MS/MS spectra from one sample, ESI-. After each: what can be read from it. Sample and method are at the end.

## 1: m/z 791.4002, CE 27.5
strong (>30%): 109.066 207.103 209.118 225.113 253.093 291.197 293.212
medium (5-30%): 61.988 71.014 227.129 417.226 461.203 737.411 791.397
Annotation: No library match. No confident formula. Low-mass fragments fit 109.066 C7H9O-, 71.014 C3H3O2-.

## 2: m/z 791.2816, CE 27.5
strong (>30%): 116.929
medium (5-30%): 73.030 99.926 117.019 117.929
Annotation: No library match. No confident formula. Low-mass fragments fit 117.019 C4H5O4-, 73.030 C3H5O2-.

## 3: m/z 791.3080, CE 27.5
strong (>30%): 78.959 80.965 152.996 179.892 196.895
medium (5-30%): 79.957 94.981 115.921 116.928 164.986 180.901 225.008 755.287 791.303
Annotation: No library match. No confident formula. Precursor loses 2 H2O to 755.287.

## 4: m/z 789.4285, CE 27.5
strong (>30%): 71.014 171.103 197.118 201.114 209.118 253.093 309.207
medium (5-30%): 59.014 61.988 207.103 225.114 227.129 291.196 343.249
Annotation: Fragments: 209.118 C12H17O3-, 171.103 C9H15O3-. Best ion formula, uncertain: C39H65O16-.

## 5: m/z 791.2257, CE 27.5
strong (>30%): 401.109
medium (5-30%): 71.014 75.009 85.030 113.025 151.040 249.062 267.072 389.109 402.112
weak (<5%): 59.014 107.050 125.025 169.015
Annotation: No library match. No confident formula. Low-mass fragments fit 113.025 C5H5O3-, 85.030 C4H5O2-, 71.014 C3H3O2-.

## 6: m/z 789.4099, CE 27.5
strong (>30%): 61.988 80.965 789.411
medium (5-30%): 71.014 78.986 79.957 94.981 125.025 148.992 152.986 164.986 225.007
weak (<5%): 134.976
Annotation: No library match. No confident formula. Low-mass fragments fit 125.025 C6H5O3-, 71.014 C3H3O2-.

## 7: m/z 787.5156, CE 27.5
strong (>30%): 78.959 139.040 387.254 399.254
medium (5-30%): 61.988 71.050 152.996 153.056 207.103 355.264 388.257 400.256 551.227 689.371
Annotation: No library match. No confident formula. Low-mass fragments fit 153.056 C8H9O3-, 139.040 C7H7O3-, 71.050 C4H7O-.

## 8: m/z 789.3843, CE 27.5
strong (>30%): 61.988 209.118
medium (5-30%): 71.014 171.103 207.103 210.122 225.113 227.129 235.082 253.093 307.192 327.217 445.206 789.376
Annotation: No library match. No confident formula. Low-mass fragments fit 171.103 C9H15O3-, 71.014 C3H3O2-.

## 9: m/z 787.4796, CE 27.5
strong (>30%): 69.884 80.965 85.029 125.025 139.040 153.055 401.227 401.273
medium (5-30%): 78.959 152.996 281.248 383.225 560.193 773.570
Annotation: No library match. No confident formula. Low-mass fragments fit 139.040 C7H7O3-, 125.025 C6H5O3-, 85.029 C4H5O2-.

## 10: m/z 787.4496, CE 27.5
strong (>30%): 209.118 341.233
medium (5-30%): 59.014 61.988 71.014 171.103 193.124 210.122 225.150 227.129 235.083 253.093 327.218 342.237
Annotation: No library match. No confident formula. Low-mass fragments fit 171.103 C9H15O3-, 71.014 C3H3O2-, 59.014 C2H3O2-.

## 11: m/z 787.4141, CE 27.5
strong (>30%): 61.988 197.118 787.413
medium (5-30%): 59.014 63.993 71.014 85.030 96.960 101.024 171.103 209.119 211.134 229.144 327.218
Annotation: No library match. No confident formula. Low-mass fragments fit 171.103 C9H15O3-, 85.030 C4H5O2-, 71.014 C3H3O2-.

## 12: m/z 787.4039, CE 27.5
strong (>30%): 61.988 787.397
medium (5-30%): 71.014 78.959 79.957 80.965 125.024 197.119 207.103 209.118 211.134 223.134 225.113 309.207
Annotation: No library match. No confident formula. Low-mass fragments fit 71.014 C3H3O2-.

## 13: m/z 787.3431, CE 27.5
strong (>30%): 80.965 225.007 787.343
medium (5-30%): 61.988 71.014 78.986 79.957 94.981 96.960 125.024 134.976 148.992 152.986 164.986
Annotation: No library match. No confident formula. Low-mass fragments fit 125.024 C6H5O3-, 71.014 C3H3O2-.

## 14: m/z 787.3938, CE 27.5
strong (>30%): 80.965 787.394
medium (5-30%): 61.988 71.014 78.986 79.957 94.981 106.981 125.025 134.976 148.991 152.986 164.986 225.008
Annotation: Best ion formula, uncertain: C39H63O14S-.

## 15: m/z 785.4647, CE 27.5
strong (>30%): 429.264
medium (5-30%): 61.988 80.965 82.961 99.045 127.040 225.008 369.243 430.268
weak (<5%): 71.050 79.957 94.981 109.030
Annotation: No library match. No confident formula. Low-mass fragments fit 127.040 C6H7O3-, 99.045 C5H7O2-.

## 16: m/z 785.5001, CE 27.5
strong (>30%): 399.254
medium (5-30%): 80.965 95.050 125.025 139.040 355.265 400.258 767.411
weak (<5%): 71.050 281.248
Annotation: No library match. No confident formula. Low-mass fragments fit 139.040 C7H7O3-, 125.025 C6H5O3-, 95.050 C6H7O-.

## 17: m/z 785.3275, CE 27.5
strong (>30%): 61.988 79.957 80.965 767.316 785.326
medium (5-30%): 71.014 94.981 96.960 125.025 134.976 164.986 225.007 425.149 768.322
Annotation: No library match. No confident formula. Low-mass fragments fit 125.025 C6H5O3-, 71.014 C3H3O2-.

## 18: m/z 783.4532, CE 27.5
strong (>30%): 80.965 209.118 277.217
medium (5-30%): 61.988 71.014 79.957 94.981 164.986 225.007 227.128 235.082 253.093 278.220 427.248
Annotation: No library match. No confident formula. Low-mass fragments fit 71.014 C3H3O2-.

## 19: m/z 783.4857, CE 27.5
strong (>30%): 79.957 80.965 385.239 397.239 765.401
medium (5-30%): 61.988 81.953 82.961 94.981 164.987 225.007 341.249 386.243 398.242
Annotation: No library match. No confident formula.

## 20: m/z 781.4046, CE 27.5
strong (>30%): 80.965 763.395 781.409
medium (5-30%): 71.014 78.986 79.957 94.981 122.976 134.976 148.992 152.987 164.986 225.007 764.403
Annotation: Likely formula C37H66O15S ([M-H]-, ion C37H65O15S-).

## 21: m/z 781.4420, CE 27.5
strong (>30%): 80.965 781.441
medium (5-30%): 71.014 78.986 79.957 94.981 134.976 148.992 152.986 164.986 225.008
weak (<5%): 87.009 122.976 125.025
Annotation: Fragments: 225.008 C6H9O7S-, 164.986 C4H5O5S-, 94.981 CH3O3S-, 80.965 HO3S-. Tentatively the lipid SQDG 29:1;O2 (C38H70O14S, [M-H]-).

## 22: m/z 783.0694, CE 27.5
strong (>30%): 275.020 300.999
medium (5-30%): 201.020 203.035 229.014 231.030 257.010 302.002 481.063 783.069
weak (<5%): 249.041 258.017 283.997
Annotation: Main product ions: 275.020 C13H7O7-, 203.035 C11H7O4-. [M-H]- of C34H24O22; a weak lead is O=C1OC2C(O)OC3COC(=O)c4cc(O)c(O)c(O)c4-c4c(cc(O)c(O)c4O)C(=O)OC3C2OC(=O)c2cc(O)c(O)c(O)c2-c2cc1c(O)c(O)c2O or something close to it.
Ranked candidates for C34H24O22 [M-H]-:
  Pedunculagin, O=C1OCC2OC(O)C3OC(=O)c4cc(O)c(O)c(O)c4-c4c(cc(O)c(O)c4O)C(=O)OC3C2OC(=O)c2cc(O)c(O)c(O)c2-c2c1cc(O)c(O)c2O, p=0.35
  O=C1OCC2OC(O)C3OC(=O)c4cc(O)c(O)c(O)c4-c4c(cc(O)c(O)c4O)C(=O)OC2C3OC(=O)c2cc(O)c(O)c(O)c2-c2c1cc(O)c(O)c2O, p=0.05
  O=C1OC2C(O)OC3COC(=O)c4cc(O)c(O)c(O)c4-c4c(cc(O)c(O)c4O)C(=O)OC3C2OC(=O)c2cc(O)c(O)c(O)c2-c2cc1c(O)c(O)c2O, p=0.04
  O=C1OCC2OC3OC(=O)c4cc(O)c(O)c(O)c4-c4c(cc(O)c(O)c4O)C(=O)OC(C3O)C2OC(=O)c2cc(O)c(O)c(O)c2-c2c1cc(O)c(O)c2O, p=0.03
  not listed, p=0.53

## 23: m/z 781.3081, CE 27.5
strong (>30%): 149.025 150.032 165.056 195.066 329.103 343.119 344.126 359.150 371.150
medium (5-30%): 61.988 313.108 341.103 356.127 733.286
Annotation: Best ion formula, uncertain: C41H49O15-.

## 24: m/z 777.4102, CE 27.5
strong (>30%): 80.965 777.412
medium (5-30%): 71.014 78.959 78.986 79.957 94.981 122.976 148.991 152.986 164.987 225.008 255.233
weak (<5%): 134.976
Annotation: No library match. No confident formula. Low-mass fragments fit 71.014 C3H3O2-.

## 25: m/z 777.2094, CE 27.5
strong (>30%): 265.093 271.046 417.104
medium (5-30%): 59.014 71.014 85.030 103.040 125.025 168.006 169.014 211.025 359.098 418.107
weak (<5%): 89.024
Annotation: Fragment formulas: 417.104 C17H21O12-, 271.046 C11H11O8-, 265.093 C10H17O8-, 211.025 C9H7O6-, 169.014 C7H5O5-, 125.025 C6H5O3-. Best ion formula, uncertain: C32H41O22-.

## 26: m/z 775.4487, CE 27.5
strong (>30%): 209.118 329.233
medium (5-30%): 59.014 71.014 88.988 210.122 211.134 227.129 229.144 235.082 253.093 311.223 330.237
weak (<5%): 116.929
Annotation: Assigned ions: 329.233 C18H33O5-, 253.093 C9H17O8-, 209.118 C12H17O3-. Tentatively the lipid MGDG 30:3;O5 (C39H68O15, [M-H]-).

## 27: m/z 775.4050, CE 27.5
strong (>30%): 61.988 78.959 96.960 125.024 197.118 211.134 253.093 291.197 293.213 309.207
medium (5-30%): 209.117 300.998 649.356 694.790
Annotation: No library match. No confident formula. Low-mass fragments fit 125.024 C6H5O3-.

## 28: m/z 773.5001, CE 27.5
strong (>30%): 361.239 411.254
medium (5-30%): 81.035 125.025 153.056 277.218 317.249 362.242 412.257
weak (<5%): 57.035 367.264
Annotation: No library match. No confident formula. Low-mass fragments fit 153.056 C8H9O3-, 125.025 C6H5O3-, 81.035 C5H5O-.

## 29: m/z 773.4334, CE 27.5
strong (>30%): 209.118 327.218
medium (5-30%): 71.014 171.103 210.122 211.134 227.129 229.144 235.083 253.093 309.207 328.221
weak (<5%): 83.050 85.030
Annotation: Best ion formula, uncertain: C39H65O15-.

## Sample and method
Source given for the study: Syzygium hancei
MS platform: Q Exactive
Project: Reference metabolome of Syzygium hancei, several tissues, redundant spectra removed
